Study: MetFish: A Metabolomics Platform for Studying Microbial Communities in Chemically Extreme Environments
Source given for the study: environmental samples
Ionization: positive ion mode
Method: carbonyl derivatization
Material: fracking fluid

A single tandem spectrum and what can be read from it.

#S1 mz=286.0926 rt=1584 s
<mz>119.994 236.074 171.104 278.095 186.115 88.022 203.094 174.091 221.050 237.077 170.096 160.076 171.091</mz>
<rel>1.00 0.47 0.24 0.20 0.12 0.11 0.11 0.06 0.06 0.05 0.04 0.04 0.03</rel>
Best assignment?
Best ion formula, uncertain: C13H20NO2S2+. Another ion of the same compound would help confirm this.
Peaks: 88.022: C3H6NS+; 119.994: C3H6NS2+; 203.094: C10H19S2+
